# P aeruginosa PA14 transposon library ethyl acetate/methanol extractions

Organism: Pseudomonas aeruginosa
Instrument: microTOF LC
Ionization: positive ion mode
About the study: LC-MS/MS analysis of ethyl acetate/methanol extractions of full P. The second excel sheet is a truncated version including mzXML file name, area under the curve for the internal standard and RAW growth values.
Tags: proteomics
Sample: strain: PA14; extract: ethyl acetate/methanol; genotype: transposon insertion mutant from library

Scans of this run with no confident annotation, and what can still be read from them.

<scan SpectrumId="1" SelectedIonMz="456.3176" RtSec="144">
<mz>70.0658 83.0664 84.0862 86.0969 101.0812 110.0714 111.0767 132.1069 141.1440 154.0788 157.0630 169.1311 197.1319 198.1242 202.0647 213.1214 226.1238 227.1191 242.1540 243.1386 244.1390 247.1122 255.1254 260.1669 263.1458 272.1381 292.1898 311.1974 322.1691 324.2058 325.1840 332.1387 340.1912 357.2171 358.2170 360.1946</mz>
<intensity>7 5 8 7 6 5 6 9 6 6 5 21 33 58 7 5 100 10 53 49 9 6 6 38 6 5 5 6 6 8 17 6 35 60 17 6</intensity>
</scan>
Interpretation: Tentative composition C22H42N5O5+. This ion alone may not settle the call.
Annotated peaks: 325.1840 = C15H25N4O4+; 272.1381 = C10H18N5O4+; 255.1254 = C13H19O5+; 247.1122 = C18H15O+; 243.1386 = C16H19O2+; 242.1540 = C16H20NO+; 227.1191 = C14H15N2O+; 226.1238 = C15H16NO+; 202.0647 = C15H8N+; 198.1242 = C9H16N3O2+; 197.1319 = C15H17+; 110.0714 = C5H8N3+; 86.0969 = C5H12N+; 70.0658 = C4H8N+

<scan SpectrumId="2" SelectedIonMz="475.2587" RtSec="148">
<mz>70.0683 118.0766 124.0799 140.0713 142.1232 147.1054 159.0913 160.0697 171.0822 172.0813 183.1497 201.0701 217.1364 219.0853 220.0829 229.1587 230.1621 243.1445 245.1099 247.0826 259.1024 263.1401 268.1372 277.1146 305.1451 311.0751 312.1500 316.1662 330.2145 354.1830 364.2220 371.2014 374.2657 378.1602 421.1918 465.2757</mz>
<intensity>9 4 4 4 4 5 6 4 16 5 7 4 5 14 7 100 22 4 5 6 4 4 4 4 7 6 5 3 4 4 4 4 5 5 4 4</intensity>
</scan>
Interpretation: C24H35N4O6+; most likely C24H34N4O6 as [M+H]+. No structure assigned. This scan alone may not settle the call.
Chance of each structure for C24H34N4O6 [M+H]+: CC(C)C(N)C(=O)N1CCCC1C(=O)NC(Cc1ccc(O)cc1)C(=O)N1CCCC1C(=O)O (in silico): 14%; not listed: 86%
Annotated peaks: 354.1830 = C20H24N3O3+; 312.1500 = C21H18N3+; 305.1451 = C11H21N4O6+; 277.1146 = C9H17N4O6+; 247.0826 = C11H11N4O3+; 245.1099 = C17H13N2+; 243.1445 = C10H19N4O3+; 229.1587 = C16H21O+; 220.0829 = C8H14NO6+; 183.1497 = C10H19N2O+; 171.0822 = C12H11O+; 159.0913 = C10H11N2+

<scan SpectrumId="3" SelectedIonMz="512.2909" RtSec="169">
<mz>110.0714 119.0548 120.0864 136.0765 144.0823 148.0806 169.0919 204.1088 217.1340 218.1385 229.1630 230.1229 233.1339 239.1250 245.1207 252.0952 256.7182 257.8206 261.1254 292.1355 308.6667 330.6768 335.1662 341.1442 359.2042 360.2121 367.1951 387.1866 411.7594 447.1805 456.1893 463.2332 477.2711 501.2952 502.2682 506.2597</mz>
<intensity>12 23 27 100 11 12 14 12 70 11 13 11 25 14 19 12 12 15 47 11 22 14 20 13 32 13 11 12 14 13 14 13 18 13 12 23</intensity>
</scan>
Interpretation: Tentative composition C27H38N5O5+. This ion alone may not settle the call.
Annotated peaks: 463.2332 = C26H31N4O4+; 335.1662 = C22H23O3+; 292.1355 = C19H18NO2+; 252.0952 = C11H14N3O4+; 239.1250 = C13H19O4+; 233.1339 = C18H17+; 230.1229 = C8H16N5O3+; 217.1340 = C13H17N2O+; 204.1088 = C6H14N5O3+; 144.0823 = C10H10N+; 136.0765 = C8H10NO+; 110.0714 = C5H8N3+
